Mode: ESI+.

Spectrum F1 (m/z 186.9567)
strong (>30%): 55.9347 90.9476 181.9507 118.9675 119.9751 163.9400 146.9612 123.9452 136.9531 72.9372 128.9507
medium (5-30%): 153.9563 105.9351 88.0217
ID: Likely inorganic or metal-containing ion. Retention 190 s.

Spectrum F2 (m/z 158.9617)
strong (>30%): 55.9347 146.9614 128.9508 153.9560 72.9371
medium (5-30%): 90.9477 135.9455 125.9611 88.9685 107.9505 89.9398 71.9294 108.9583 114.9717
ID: Likely inorganic or metal-containing ion. Retention 191 s.

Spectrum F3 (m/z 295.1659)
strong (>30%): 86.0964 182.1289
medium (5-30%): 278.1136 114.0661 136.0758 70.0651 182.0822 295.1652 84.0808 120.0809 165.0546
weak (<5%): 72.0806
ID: Likely H-Leu-Tyr-OH, CC(C)CC(N)C(=O)NC(Cc1ccc(O)cc1)C(=O)O or a close isomer (C15H22N2O4, [M+H]+). Retention 192 s.
Annotated peaks: 295.1652 precursor; 165.0546 C9H9O3+ loss of C6H14N2O; 136.0758 C8H10NO+ loss of C7H13NO3; 120.0809 C8H10N+ loss of C7H13NO4; 86.0964 C5H12N+; 84.0808 C5H10N+; 72.0806 C4H10N+; 70.0651 C4H8N+

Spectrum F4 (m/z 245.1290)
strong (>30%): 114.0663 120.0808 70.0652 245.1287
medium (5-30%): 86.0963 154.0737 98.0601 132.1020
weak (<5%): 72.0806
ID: Tentative composition C14H17N2O2+. Retention 192 s.

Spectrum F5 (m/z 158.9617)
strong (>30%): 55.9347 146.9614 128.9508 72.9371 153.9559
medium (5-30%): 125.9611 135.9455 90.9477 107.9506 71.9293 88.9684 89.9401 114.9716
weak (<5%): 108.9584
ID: Likely inorganic or metal-containing ion. Retention 195 s.

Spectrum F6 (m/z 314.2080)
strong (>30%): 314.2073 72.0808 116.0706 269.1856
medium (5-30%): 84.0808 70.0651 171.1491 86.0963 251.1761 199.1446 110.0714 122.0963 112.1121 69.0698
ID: Tentative composition C15H28N3O4+. A better scan would help confirm this. Retention 195 s.
Annotated peaks: 314.2073 precursor; 269.1856 C14H25N2O3+ loss of CH3NO; 251.1761 C14H23N2O2+ loss of CH5NO2; 199.1446 C10H19N2O2+ loss of C5H9NO2; 171.1491 C9H19N2O+ loss of C6H9NO3; 122.0963 C8H12N+ loss of C7H16N2O4; 116.0706 C5H10NO2+ loss of C10H18N2O2; 112.1121 C7H14N+; 110.0714 C5H8N3+; 86.0963 C5H12N+; 84.0808 C5H10N+; 72.0808 C4H10N+; 70.0651 C4H8N+; 69.0698 C5H9+

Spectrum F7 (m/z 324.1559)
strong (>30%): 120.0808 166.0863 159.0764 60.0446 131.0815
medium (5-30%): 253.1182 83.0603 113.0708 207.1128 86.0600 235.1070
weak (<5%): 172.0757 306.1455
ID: Likely Ala-Ser-Phe, CC(N)C(=O)NC(CO)C(=O)NC(Cc1ccccc1)C(=O)O or a close isomer (C15H21N3O5, [M+H]+). Retention 196 s.
Possible structures for C15H21N3O5 [M+H]+ (probability): Ala-Ser-Phe, CC(N)C(=O)NC(CO)C(=O)NC(Cc1ccccc1)C(=O)O (77%); not listed (23%)
Annotated peaks: 306.1455 C15H20N3O4+ loss of H2O; 253.1182 C12H17N2O4+ loss of C3H5NO; 235.1070 C12H15N2O3+ loss of C3H7NO2; 207.1128 C11H15N2O2+ loss of C4H7NO3; 172.0757 C11H10NO+ loss of C4H12N2O4; 166.0863 C9H12NO2+ loss of C6H10N2O3; 159.0764 C6H11N2O3+ loss of C9H11NO2; 131.0815 C5H11N2O2+ loss of C10H11NO3; 120.0808 C8H10N+; 113.0708 C5H9N2O+; 86.0600 C4H8NO+; 83.0603 C4H7N2+; 60.0446 C2H6NO+

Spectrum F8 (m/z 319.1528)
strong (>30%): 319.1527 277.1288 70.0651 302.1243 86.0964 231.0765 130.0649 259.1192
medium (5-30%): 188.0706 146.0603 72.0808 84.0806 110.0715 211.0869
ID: Tentative composition C14H19N6O3+. A better scan would help confirm this. Retention 198 s.
Annotated peaks: 319.1527 precursor; 302.1243 C14H16N5O3+ loss of NH3; 277.1288 C13H17N4O3+ loss of CH2N2; 259.1192 C13H15N4O2+ loss of CH4N2O; 231.0765 C12H11N2O3+ loss of C2H8N4; 188.0706 C11H10NO2+ loss of C3H9N5O; 146.0603 C9H8NO+ loss of C5H11N5O2; 130.0649 C9H8N+ loss of C5H11N5O3; 110.0715 C5H8N3+; 86.0964 C5H12N+; 84.0806 C5H10N+; 72.0808 C4H10N+; 70.0651 C4H8N+

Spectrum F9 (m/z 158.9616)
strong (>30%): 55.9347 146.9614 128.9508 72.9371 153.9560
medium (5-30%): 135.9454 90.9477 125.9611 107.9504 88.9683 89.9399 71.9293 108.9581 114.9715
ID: Likely inorganic or metal-containing ion. Retention 198 s.

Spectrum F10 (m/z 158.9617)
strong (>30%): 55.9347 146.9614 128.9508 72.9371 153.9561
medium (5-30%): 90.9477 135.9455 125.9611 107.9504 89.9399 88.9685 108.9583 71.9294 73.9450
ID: Likely inorganic or metal-containing ion. Retention 202 s.

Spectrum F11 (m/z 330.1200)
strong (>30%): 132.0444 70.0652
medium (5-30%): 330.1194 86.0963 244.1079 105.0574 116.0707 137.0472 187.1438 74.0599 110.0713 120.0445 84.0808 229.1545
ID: Likely formula C15H15N5O4 ([M+H]+, ion C15H16N5O4+). Retention 204 s.
Annotated peaks: 330.1194 precursor; 244.1079 C13H14N3O2+ loss of C2H2N2O2; 137.0472 C7H7NO2+•; 132.0444 C8H6NO+ loss of C7H10N4O3; 120.0445 C7H6NO+; 116.0707 C5H10NO2+; 110.0713 C5H8N3+; 105.0574 C7H7N+•; 84.0808 C5H10N+; 74.0599 C3H8NO+; 70.0652 C4H8N+

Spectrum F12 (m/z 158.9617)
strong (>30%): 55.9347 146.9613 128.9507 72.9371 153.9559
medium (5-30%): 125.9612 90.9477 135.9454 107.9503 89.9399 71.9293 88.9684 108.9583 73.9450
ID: Likely inorganic or metal-containing ion. Retention 207 s.

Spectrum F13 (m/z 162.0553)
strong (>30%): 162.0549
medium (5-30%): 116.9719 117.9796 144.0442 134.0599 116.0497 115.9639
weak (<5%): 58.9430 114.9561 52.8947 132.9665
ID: Likely formula C9H7NO2 ([M+H]+, ion C9H8NO2+). Retention 208 s.

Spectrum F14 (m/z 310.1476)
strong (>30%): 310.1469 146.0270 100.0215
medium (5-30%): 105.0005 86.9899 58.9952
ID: Tentative formulas, best first: C16H24NO3S+ (100% of fragment height). The first would be C16H23NO3S as [M+H]+. Assuming C16H24NO3S+: peaks explained: 146.0270 C5H8NO2S+, 105.0005 C3H5O2S+, 100.0215 C4H6NS+, 86.9899 C3H3OS+, 58.9952 C2H3S+. Retention 210 s.

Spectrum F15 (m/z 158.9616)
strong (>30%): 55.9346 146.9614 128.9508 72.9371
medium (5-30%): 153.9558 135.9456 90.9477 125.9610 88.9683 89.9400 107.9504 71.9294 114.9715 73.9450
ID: Likely inorganic or metal-containing ion. Retention 211 s.

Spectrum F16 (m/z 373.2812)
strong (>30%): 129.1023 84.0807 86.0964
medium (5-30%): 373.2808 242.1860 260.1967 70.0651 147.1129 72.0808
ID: [M+H]+ of C18H36N4O4; a weak lead is Lys-Ile-Leu, CCC(C)C(NC(=O)C(N)CCCCN)C(=O)NC(CC(C)C)C(=O)O or something close to it. Retention 214 s.
Annotated peaks: 373.2808 precursor; 260.1967 C12H26N3O3+ loss of C6H11NO; 242.1860 C12H24N3O2+ loss of C6H13NO2; 147.1129 C6H15N2O2+; 129.1023 C6H13N2O+; 86.0964 C5H12N+; 84.0807 C5H10N+; 72.0808 C4H10N+; 70.0651 C4H8N+

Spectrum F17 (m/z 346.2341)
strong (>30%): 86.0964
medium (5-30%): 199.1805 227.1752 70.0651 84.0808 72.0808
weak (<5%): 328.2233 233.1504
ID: [M+H]+ of C16H31N3O5; a weak lead is Leu-Leu-Thr, CC(C)CC(N)C(=O)NC(CC(C)C)C(=O)NC(C(=O)O)C(C)O or something close to it. Retention 215 s.
Annotated peaks: 328.2233 C16H30N3O4+ loss of H2O; 233.1504 C10H21N2O4+ loss of C6H11NO; 227.1752 C12H23N2O2+ loss of C4H9NO3; 199.1805 C11H23N2O+ loss of C5H9NO4; 86.0964 C5H12N+; 84.0808 C5H10N+; 72.0808 C4H10N+; 70.0651 C4H8N+

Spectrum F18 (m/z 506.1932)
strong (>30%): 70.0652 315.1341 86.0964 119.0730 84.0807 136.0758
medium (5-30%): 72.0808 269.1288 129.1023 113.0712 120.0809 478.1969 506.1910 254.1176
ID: Likely formula C27H27N3O7 ([M+H]+, ion C27H28N3O7+). Class: Carboxylic acids and derivatives. Retention 217 s.
Possible structures for C27H27N3O7 [M+H]+ (probability): NC1Cc2ccc(O)c(c2)Oc2ccc(cc2)CC(C(=O)O)NC(=O)C(Cc2ccc(O)cc2)NC1=O (in silico) (12%); not listed (88%)
Annotated peaks: 506.1910 precursor; 478.1969 C26H28N3O6+ loss of CO; 315.1341 C17H19N2O4+ loss of C10H9NO3; 269.1288 C16H17N2O2+; 254.1176 C16H16NO2+; 136.0758 C8H10NO+; 129.1023 C6H13N2O+; 120.0809 C8H10N+; 119.0730 C8H9N+•; 113.0712 C5H9N2O+; 86.0964 C5H12N+; 84.0807 C5H10N+; 72.0808 C4H10N+; 70.0652 C4H8N+

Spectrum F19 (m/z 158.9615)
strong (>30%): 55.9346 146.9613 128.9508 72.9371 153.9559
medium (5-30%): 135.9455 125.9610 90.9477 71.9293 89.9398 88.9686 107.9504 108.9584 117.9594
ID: Likely inorganic or metal-containing ion. Retention 222 s.

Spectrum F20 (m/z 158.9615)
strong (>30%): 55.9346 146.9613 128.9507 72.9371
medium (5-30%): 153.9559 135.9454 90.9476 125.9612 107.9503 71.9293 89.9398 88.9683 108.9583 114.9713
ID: Likely inorganic or metal-containing ion. Retention 226 s.

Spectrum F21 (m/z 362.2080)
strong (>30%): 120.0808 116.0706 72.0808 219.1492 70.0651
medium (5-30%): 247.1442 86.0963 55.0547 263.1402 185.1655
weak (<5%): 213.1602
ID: Likely formula C19H27N3O4 ([M+H]+, ion C19H28N3O4+). Retention 231 s.
Possible structures for C19H27N3O4 [M+H]+ (probability): Val-Phe-Pro, CC(C)C(N)C(=O)NC(Cc1ccccc1)C(=O)N1CCCC1C(=O)O (43%); not listed (57%)
Annotated peaks: 247.1442 C14H19N2O2+ loss of C5H9NO2; 219.1492 C13H19N2O+ loss of C6H9NO3; 213.1602 C11H21N2O2+ loss of C8H7NO2; 185.1655 C10H21N2O+ loss of C9H7NO3; 120.0808 C8H10N+; 116.0706 C5H10NO2+; 86.0963 C5H12N+; 72.0808 C4H10N+; 70.0651 C4H8N+; 55.0547 C4H7+

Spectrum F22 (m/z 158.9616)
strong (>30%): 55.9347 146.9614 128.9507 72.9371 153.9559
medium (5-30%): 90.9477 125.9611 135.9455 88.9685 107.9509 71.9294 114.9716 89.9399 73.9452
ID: Likely inorganic or metal-containing ion. Retention 232 s.

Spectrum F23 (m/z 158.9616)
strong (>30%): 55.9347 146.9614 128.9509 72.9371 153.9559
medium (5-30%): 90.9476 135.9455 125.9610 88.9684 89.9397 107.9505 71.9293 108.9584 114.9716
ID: Likely inorganic or metal-containing ion. Retention 235 s.

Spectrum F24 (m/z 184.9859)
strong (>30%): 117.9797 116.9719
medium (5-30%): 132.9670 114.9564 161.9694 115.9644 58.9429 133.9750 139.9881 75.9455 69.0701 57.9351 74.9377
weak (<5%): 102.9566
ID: Likely inorganic or metal-containing ion. Retention 237 s.

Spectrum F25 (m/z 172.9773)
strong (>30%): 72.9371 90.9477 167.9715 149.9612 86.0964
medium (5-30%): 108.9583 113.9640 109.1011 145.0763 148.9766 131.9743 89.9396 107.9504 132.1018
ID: Likely inorganic or metal-containing ion. Retention 238 s.

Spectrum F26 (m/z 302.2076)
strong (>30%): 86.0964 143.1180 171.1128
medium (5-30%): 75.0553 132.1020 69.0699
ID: [M+H]+ of C14H27N3O4; a weak lead is Gly-Leu-Ile, CCC(C)C(NC(=O)C(CC(C)C)NC(=O)CN)C(=O)O or something close to it. Retention 239 s.
Possible structures for C14H27N3O4 [M+H]+ (probability): Gly-Ile-Ile, CCC(C)C(NC(=O)C(NC(=O)CN)C(C)CC)C(=O)O (17%); Gly-Leu-Ile, CCC(C)C(NC(=O)C(CC(C)C)NC(=O)CN)C(=O)O (5%); Gly-Ile-Leu, CCC(C)C(NC(=O)CN)C(=O)NC(CC(C)C)C(=O)O (4%); not listed (74%)
Annotated peaks: 171.1128 C8H15N2O2+ loss of C6H13NO2; 143.1180 C7H15N2O+ loss of C7H13NO3; 132.1020 C6H14NO2+ loss of C8H14N2O2; 86.0964 C5H12N+; 75.0553 C2H7N2O+; 69.0699 C5H9+

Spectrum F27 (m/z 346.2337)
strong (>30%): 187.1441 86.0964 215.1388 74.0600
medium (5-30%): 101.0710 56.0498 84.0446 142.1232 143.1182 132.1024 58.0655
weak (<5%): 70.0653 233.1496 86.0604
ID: [M+H]+ of C16H31N3O5; a weak lead is Thr-Leu-Ile, CCC(C)C(NC(=O)C(CC(C)C)NC(=O)C(N)C(C)O)C(=O)O or something close to it. Retention 243 s.
Possible structures for C16H31N3O5 [M+H]+ (probability): Thr-Ile-Ile, CCC(C)C(NC(=O)C(NC(=O)C(N)C(C)O)C(C)CC)C(=O)O (13%); Thr-Ile-Leu, CCC(C)C(NC(=O)C(N)C(C)O)C(=O)NC(CC(C)C)C(=O)O (7%); Thr-Leu-Ile, CCC(C)C(NC(=O)C(CC(C)C)NC(=O)C(N)C(C)O)C(=O)O (5%); not listed (75%)
Annotated peaks: 233.1496 C10H21N2O4+ loss of C6H11NO; 215.1388 C10H19N2O3+ loss of C6H13NO2; 187.1441 C9H19N2O2+ loss of C7H13NO3; 143.1182 C7H15N2O+; 142.1232 C8H16NO+; 132.1024 C6H14NO2+; 101.0710 C4H9N2O+; 86.0964 C5H12N+; 86.0604 C4H8NO+; 84.0446 C4H6NO+; 74.0600 C3H8NO+; 70.0653 C4H8N+; 58.0655 C3H8N+; 56.0498 C3H6N+

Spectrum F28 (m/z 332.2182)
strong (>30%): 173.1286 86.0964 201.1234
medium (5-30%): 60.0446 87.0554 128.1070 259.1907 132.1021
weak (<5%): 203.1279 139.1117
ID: [M+H]+ of C15H29N3O5; a weak lead is Ser-Ile-Leu, CCC(C)C(NC(=O)C(N)CO)C(=O)NC(CC(C)C)C(=O)O or something close to it. Retention 243 s.
Possible structures for C15H29N3O5 [M+H]+ (probability): Ser-Ile-Ile, CCC(C)C(NC(=O)C(NC(=O)C(N)CO)C(C)CC)C(=O)O (16%); Ser-Ile-Leu, CCC(C)C(NC(=O)C(N)CO)C(=O)NC(CC(C)C)C(=O)O (10%); Ser-Leu-Leu, CC(C)CC(NC(=O)C(CC(C)C)NC(=O)C(N)CO)C(=O)O (4%); Ser-Leu-Ile, CCC(C)C(NC(=O)C(CC(C)C)NC(=O)C(N)CO)C(=O)O (4%); not listed (66%)
Annotated peaks: 259.1907 C14H27O4+ loss of CH3N3O; 201.1234 C9H17N2O3+ loss of C6H13NO2; 173.1286 C8H17N2O2+ loss of C7H13NO3; 139.1117 C9H15O+ loss of C6H15N3O4; 132.1021 C6H14NO2+; 128.1070 C7H14NO+; 87.0554 C3H7N2O+; 86.0964 C5H12N+; 60.0446 C2H6NO+

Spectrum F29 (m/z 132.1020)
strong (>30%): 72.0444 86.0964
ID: [M+H]+ of C6H13NO2; a weak lead is Leucine, CC(C)CC(N)C(=O)O or something close to it. Retention 245 s.
Possible structures for C6H13NO2 [M+H]+ (probability): Leucine, CC(C)CC(N)C(=O)O (68%); Isoleucine, CCC(C)C(N)C(=O)O (4%); not listed (28%)
Annotated peaks: 86.0964 C5H12N+ loss of CH2O2; 72.0444 C3H6NO+ loss of C3H8O

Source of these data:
Organism: Mus musculus
MS platform: Q Exactive
Material: cecum
Extract: 70% methanol
Study: BAAT knockout mouse metabolome
Keywords: Mouse, bile acid, BAAT
